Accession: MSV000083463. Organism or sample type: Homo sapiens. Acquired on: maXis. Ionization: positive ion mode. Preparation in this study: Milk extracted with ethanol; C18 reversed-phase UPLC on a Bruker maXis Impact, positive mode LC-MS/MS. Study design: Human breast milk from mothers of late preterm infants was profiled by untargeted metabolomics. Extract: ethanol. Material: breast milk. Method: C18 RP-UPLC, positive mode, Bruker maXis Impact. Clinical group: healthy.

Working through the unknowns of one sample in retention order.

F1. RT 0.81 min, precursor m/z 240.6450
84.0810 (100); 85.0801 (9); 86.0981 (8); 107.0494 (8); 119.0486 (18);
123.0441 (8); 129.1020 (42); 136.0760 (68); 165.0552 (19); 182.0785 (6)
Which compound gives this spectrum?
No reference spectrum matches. No formula scored well.

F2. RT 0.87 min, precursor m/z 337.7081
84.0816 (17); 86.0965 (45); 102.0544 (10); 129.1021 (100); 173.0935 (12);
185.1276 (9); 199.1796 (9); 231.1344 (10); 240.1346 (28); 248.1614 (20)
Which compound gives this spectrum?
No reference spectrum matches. No formula scored well. Small ions: 102.0544 C4H8NO2+, 86.0965 C5H12N+, 84.0816 C5H10N+. Often a marker: 86.0965 (leucine or isoleucine immonium), 84.0816 (lysine or pipecolate immonium); isomers are possible.

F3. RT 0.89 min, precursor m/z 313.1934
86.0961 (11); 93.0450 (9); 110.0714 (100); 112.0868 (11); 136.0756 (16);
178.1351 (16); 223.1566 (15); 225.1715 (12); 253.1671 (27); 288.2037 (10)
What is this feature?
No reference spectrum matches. No formula scored well. Small ions: 112.0868 C5H10N3+, 110.0714 C5H8N3+, 93.0450 C5H5N2+, 86.0961 C5H12N+. Often a marker: 110.0714 (histidine immonium); isomers are possible.

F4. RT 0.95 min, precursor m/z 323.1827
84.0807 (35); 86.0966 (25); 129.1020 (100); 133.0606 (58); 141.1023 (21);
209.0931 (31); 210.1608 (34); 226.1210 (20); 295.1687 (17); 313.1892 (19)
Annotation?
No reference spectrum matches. No formula scored well. Small ions: 86.0966 C5H12N+, 84.0807 C5H10N+. Often a marker: 86.0966 (leucine or isoleucine immonium), 84.0807 (lysine or pipecolate immonium); isomers are possible.

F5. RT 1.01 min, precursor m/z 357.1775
84.0449 (19) "C4H6NO+"; 86.0966 (33) "C5H12N+"; 87.0555 (12) "C3H7N2O+"; 116.0337 (9) "C4H6NO3+"; 129.0662 (33) "C5H9N2O2+";
133.0608 (84) "C4H9N2O3+"; 134.0633 (5); 169.1343 (4) "C9H17N2O+ (loss of C6H8N2O5)"; 197.1288 (100) "C10H17N2O2+ (loss of C5H8N2O4)"; 198.1315 (11)
What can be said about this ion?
C15H25N4O6+; most likely C15H24N4O6 as [M+H]+. No structure assigned. Confidence 0.87.
Ranked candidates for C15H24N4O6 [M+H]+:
CC(C)CC(NC(=O)C1CCC(=O)N1)C(=O)NC(CC(N)=O)C(=O)O (in silico) (6%)
CCC(C)C(NC(=O)C1CCC(=O)N1)C(=O)NC(CC(N)=O)C(=O)O (in silico) (5%)
none of these (89%)

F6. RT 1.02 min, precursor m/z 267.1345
70.0643 (11) "C4H8N+ (loss of C9H11NO4)"; 74.0617 (5); 84.0804 (19) "C5H10N+ (loss of C8H9NO4)"; 86.0984 (8); 120.0817 (53) "C8H10N+ (loss of C5H9NO4)";
129.1027 (100); 166.0870 (9) "C9H12NO2+ (loss of C4H7NO2)"; 187.1081 (16) "C8H15N2O3+ (loss of C5H4O)"; 224.1755 (4); 230.1541 (11)
Which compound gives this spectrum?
Best ion formula, uncertain: C13H19N2O4+. Class: Carboxylic acids and derivatives. Confidence 0.56.

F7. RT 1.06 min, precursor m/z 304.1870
84.0808 (27) "C5H10N+"; 86.0969 (44) "C5H12N+"; 129.1020 (100); 132.1023 (23) "C6H14NO2+ (loss of C7H12N2O3)"; 141.1024 (18) "C7H13N2O+ (loss of C6H13NO4)";
145.0972 (61) "C6H13N2O2+ (loss of C7H13NO3)"; 156.1019 (38) "C8H14NO2+ (loss of C5H12N2O3)"; 201.1238 (42) "C9H17N2O3+ (loss of C4H9NO2)"; 239.1514 (23); 240.1343 (18) "C11H18N3O3+ (loss of C2H8O2)"
Best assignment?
Best ion formula, uncertain: C13H26N3O5+. Confidence 0.53.

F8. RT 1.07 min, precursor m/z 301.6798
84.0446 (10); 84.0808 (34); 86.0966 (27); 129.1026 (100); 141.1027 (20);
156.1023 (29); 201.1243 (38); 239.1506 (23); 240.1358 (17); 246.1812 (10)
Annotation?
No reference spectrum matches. No formula scored well. Small ions: 86.0966 C5H12N+, 84.0808 C5H10N+, 84.0446 C4H6NO+. Often a marker: 86.0966 (leucine or isoleucine immonium), 84.0808 (lysine or pipecolate immonium); isomers are possible.

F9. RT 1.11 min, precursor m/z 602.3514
129.1028 (48); 201.1235 (80) "C9H17N2O3+"; 239.1519 (39); 240.1359 (41); 246.1814 (45) "C11H24N3O3+";
248.1608 (25) "C10H22N3O4+"; 357.1783 (23) "C15H25N4O6+"; 357.2138 (26); 600.3353 (78); 602.3497 (100) "C26H48N7O9+ (precursor)"
What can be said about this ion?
C26H48N7O9+; most likely C26H47N7O9 as [M+H]+. No structure assigned. Confidence 0.81.
Ranked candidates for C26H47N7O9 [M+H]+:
CCC(C)C(NC(=O)C(N)CC(=O)O)C(=O)NC(CCC(N)=O)C(=O)NC(CCCCN)C(=O)NC(C(=O)O)C(C)C (in silico) (10%)
CC(C)CC(NC(=O)C(N)CC(=O)O)C(=O)NC(CCC(N)=O)C(=O)NC(CCCCN)C(=O)NC(C(=O)O)C(C)C (in silico) (3%)
none of these (87%)

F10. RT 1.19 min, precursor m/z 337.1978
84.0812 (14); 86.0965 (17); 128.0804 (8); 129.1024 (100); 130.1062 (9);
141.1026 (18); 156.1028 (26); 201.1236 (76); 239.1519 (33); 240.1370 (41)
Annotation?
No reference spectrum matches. Formula candidates: C14H29N2O7+ (74% of fragment height). Small ions: 156.1028 C8H14NO2+, 141.1026 C7H13N2O+, 86.0965 C5H12N+, 84.0812 C5H10N+. Often a marker: 86.0965 (leucine or isoleucine immonium); isomers are possible.

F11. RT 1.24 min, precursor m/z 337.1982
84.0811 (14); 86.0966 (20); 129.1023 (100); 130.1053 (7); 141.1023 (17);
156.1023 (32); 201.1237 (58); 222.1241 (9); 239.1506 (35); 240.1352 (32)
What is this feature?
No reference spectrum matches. Formula candidates: C14H29N2O7+ (81% of fragment height). Small ions: 156.1023 C8H14NO2+, 86.0966 C5H12N+, 84.0811 C5H10N+. Often a marker: 86.0966 (leucine or isoleucine immonium); isomers are possible.

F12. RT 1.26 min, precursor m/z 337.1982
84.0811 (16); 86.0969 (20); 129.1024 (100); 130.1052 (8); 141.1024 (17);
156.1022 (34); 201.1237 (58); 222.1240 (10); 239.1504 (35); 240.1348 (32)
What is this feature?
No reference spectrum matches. No formula scored well. Small ions: 86.0969 C5H12N+, 84.0811 C5H10N+. Often a marker: 86.0969 (leucine or isoleucine immonium), 84.0811 (lysine or pipecolate immonium); isomers are possible.

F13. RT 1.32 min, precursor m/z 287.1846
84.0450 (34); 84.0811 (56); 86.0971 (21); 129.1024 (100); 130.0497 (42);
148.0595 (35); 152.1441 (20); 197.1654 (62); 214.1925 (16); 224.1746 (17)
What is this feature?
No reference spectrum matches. No formula scored well. Small ions: 152.1441 C10H18N+, 86.0971 C5H12N+, 84.0811 C5H10N+, 84.0450 C4H6NO+. Often a marker: 86.0971 (leucine or isoleucine immonium), 84.0811 (lysine or pipecolate immonium), 84.0450 (glutamate or glutamine fragment); isomers are possible.

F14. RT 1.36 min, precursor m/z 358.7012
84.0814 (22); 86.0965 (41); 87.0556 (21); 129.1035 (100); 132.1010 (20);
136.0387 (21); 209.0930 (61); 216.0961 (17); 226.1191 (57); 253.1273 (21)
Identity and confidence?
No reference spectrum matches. No formula scored well. Small ions: 87.0556 C3H7N2O+, 86.0965 C5H12N+, 84.0814 C5H10N+. Often a marker: 86.0965 (leucine or isoleucine immonium), 84.0814 (lysine or pipecolate immonium); isomers are possible.

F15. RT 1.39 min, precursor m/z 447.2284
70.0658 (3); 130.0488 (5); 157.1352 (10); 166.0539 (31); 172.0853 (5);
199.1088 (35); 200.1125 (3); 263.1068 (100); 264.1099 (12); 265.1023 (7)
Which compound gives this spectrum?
Likely magnesium adduct ion: MgC15H36N4O8Na+. Confidence 0.65.

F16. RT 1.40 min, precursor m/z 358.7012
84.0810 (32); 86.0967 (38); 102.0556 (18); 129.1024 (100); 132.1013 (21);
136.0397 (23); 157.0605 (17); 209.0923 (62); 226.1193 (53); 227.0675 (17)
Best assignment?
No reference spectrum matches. No formula scored well. Small ions: 157.0605 C6H9N2O3+, 102.0556 C4H8NO2+, 86.0967 C5H12N+, 84.0810 C5H10N+. Often a marker: 86.0967 (leucine or isoleucine immonium), 84.0810 (lysine or pipecolate immonium); isomers are possible.

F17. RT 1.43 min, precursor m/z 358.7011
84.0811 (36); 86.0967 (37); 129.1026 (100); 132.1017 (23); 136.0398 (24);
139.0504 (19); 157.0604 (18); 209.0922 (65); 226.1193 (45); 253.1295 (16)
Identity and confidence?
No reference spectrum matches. No formula scored well. Small ions: 157.0604 C6H9N2O3+, 139.0504 C6H7N2O2+, 86.0967 C5H12N+, 84.0811 C5H10N+. Often a marker: 86.0967 (leucine or isoleucine immonium), 84.0811 (lysine or pipecolate immonium); isomers are possible.

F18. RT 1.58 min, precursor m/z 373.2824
84.0821 (43); 86.0971 (18) "C5H12N+"; 129.1026 (100); 130.0507 (20) "C5H8NO3+"; 130.1058 (12);
147.0751 (12); 152.1443 (9) "C10H18N+"; 197.1652 (49) "C11H21N2O+ (loss of C7H16N2O3)"; 214.1911 (9) "C11H24N3O+ (loss of C7H13NO3)"; 373.2863 (13)
Identity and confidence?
[M+H]+ of C18H36N4O4; a weak lead is Leu-Lys-Leu, CC(C)CC(N)C(=O)NC(CCCCN)C(=O)NC(CC(C)C)C(=O)O or something close to it. Class: Polypeptides. Confidence 0.52.

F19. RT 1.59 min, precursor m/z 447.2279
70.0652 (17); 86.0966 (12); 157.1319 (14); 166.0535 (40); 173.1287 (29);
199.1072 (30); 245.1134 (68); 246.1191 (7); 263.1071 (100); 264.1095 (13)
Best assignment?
Likely magnesium adduct ion: MgC15H36N4O8Na+. Confidence 0.65.

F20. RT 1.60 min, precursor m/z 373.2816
84.0808 (42) "C5H10N+"; 86.0966 (16) "C5H12N+"; 101.1061 (11); 129.1028 (100); 130.0485 (12);
197.1649 (49) "C11H21N2O+ (loss of C7H16N2O3)"; 214.1910 (18) "C11H24N3O+ (loss of C7H13NO3)"; 224.1754 (9) "C12H22N3O+ (loss of C6H15NO3)"; 242.1887 (15); 373.2799 (17) "C18H37N4O4+ (precursor)"
What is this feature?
[M+H]+ of C18H36N4O4; a weak lead is Leu-Lys-Leu, CC(C)CC(N)C(=O)NC(CCCCN)C(=O)NC(CC(C)C)C(=O)O or something close to it. Class: Polypeptides. Confidence 0.52.

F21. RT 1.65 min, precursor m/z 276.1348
118.0648 (6) "C8H8N+ (loss of C6H10N2O3)"; 130.0660 (7) "C9H8N+ (loss of C5H10N2O3)"; 132.0817 (8) "C9H10N+ (loss of C5H8N2O3)"; 144.0801 (15) "C10H10N+ (loss of C4H8N2O3)"; 146.0599 (59) "C9H8NO+ (loss of C5H10N2O2)";
159.0915 (14) "C10H11N2+ (loss of C4H7NO3)"; 170.0612 (9) "C11H8NO+ (loss of C3H10N2O2)"; 188.0714 (100) "C11H10NO2+ (loss of C3H8N2O)"; 189.0744 (9); 205.0962 (8)
Identity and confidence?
Likely Alanyl-tryptophan, CC(N)C(=O)NC(Cc1c[nH]c2ccccc12)C(=O)O or a close isomer (C14H17N3O3, [M+H]+). Class: Carboxylic acids and derivatives. Confidence 0.71.
Ranked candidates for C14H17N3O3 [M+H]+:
Alanyl-tryptophan, CC(N)C(=O)NC(Cc1c[nH]c2ccccc12)C(=O)O (71%)
none of these (29%)

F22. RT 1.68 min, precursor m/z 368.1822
112.0760 (9) "C6H10NO+"; 120.0812 (25) "C8H10N+"; 130.0866 (100) "C6H12NO2+"; 131.0906 (17); 166.0858 (29) "C9H12NO2+";
175.1084 (48) "C7H15N2O3+ (loss of C10H11NO3)"; 203.1071 (9) "C13H15O2+ (loss of C4H11N3O4)"; 221.1287 (8) "C12H17N2O2+ (loss of C5H9NO4)"; 267.1353 (12) "C13H19N2O4+ (loss of C4H7NO2)"; 306.1484 (7)
What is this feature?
[M+H]+ of C17H25N3O6; a weak lead is Thr-Thr-Phe, CC(O)C(N)C(=O)NC(C(=O)NC(Cc1ccccc1)C(=O)O)C(C)O or something close to it. Class: Polypeptides. Confidence 0.61.
Ranked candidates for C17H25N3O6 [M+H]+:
Thr-Thr-Phe, CC(O)C(N)C(=O)NC(C(=O)NC(Cc1ccccc1)C(=O)O)C(C)O (61%)
none of these (39%)

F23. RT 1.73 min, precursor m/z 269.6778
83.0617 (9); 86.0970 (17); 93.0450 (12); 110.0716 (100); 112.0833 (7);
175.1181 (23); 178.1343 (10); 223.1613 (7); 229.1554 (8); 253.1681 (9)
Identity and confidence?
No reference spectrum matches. No formula scored well.

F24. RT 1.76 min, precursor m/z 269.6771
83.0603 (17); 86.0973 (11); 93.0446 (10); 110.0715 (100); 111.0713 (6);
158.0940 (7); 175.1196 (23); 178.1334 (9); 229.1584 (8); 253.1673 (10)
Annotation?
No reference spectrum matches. No formula scored well.

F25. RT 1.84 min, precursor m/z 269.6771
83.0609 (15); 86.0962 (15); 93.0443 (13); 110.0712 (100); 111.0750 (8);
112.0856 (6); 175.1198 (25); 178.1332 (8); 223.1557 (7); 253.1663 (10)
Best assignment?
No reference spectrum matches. No formula scored well.

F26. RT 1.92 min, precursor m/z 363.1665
86.0600 (8) "C4H8NO+"; 86.0965 (6) "C5H12N+"; 110.0700 (7); 131.0805 (7); 144.0806 (9) "C10H10N+";
146.0602 (40) "C9H8NO+"; 159.0907 (24); 188.0707 (100) "C11H10NO2+ (loss of C6H13N3O3)"; 189.0746 (16); 205.0991 (9)
Annotation?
Likely CC(O)C(NC(=O)CN)C(=O)NC(Cc1c[nH]c2ccccc12)C(=O)O or a close isomer (C17H22N4O5, [M+H]+). Class: Carboxylic acids and derivatives. Confidence 0.76.
Ranked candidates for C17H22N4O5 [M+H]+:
CC(O)C(NC(=O)CN)C(=O)NC(Cc1c[nH]c2ccccc12)C(=O)O (76%)
none of these (24%)

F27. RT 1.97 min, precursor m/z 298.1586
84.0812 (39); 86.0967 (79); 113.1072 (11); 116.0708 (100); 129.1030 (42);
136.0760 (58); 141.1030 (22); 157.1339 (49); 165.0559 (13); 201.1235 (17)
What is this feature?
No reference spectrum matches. Formula candidates: C14H24N3O2S+ (83% of fragment height). Small ions: 157.1339 C8H17N2O+, 141.1030 C7H13N2O+, 136.0760 C8H10NO+, 116.0708 C5H10NO2+, 113.1072 C6H13N2+, 86.0967 C5H12N+, 84.0812 C5H10N+. Often a marker: 136.0760 (tyrosine immonium), 86.0967 (leucine or isoleucine immonium), 84.0812 (lysine or pipecolate immonium); isomers are possible.

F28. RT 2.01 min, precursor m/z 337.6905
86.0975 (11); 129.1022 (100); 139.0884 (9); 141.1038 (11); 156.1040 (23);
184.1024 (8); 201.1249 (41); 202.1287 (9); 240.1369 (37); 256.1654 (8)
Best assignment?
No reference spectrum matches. No formula scored well.

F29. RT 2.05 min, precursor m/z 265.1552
72.0814 (42) "C4H10N+ (loss of C10H11NO3)"; 84.0819 (4); 103.0559 (5); 107.0530 (4); 110.0720 (6);
120.0810 (100) "C8H10N+ (loss of C6H11NO3)"; 121.0851 (11); 131.0486 (5) "C9H7O+ (loss of C5H14N2O2)"; 136.0732 (4); 166.0849 (23)
What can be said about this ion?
C14H21N2O3+; most likely C14H20N2O3 as [M+H]+. No structure assigned. Class: Carboxylic acids and derivatives. Confidence 0.99.
Ranked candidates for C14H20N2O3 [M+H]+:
Valylphenylalanine, CC(C)C(N)C(=O)NC(Cc1ccccc1)C(=O)O (10%)
none of these (90%)

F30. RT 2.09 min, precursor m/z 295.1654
84.0815 (10) "C5H10N+"; 91.0559 (12); 119.0481 (15); 129.1002 (11); 136.0755 (100) "C8H10NO+ (loss of C7H13NO3)";
137.0755 (11); 138.0913 (3); 141.1013 (4)
What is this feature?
C15H23N2O4+; most likely C15H22N2O4 as [M+H]+. No structure assigned. Class: Carboxylic acids and derivatives. This scan alone may not settle the call. Confidence 0.90.
Ranked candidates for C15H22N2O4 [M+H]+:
H-Leu-Tyr-OH, CC(C)CC(N)C(=O)NC(Cc1ccc(O)cc1)C(=O)O (12%)
H-Tyr-Ile-OH, CCC(C)C(NC(=O)C(N)Cc1ccc(O)cc1)C(=O)O (7%)
H-Tyr-Leu-OH, CC(C)CC(NC(=O)C(N)Cc1ccc(O)cc1)C(=O)O (4%)
CCCCC(NC(=O)C(N)Cc1ccc(O)cc1)C(=O)O (3%)
none of these (74%)

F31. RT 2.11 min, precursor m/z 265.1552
72.0813 (45) "C4H10N+ (loss of C10H11NO3)"; 73.0857 (3); 103.0547 (5) "C8H7+ (loss of C6H14N2O3)"; 110.0720 (3); 120.0814 (100) "C8H10N+ (loss of C6H11NO3)";
121.0826 (6); 131.0480 (3); 149.0617 (3); 166.0868 (21) "C9H12NO2+ (loss of C5H9NO)"; 167.0911 (3)
Best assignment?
C14H21N2O3+; most likely C14H20N2O3 as [M+H]+. No structure assigned. Class: Carboxylic acids and derivatives. Confidence 1.00.
Ranked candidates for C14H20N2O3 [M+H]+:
Valylphenylalanine, CC(C)C(N)C(=O)NC(Cc1ccccc1)C(=O)O (10%)
none of these (90%)

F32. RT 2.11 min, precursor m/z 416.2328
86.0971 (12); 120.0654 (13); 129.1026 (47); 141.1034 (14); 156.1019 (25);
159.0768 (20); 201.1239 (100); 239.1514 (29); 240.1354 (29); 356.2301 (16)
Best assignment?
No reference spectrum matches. No formula scored well. Small ions: 159.0768 C6H11N2O3+, 120.0654 C4H10NO3+, 86.0971 C5H12N+.

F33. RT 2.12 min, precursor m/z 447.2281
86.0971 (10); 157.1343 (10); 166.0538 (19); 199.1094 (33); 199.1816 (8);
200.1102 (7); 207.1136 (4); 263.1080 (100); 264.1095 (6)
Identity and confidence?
Likely magnesium adduct ion: MgC15H36N4O8Na+. Confidence 0.65.

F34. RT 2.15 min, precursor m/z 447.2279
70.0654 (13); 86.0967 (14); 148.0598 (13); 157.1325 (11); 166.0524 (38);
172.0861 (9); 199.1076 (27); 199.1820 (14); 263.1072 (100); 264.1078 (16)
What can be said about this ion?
Likely magnesium adduct ion: MgC15H36N4O8Na+. Confidence 0.65.
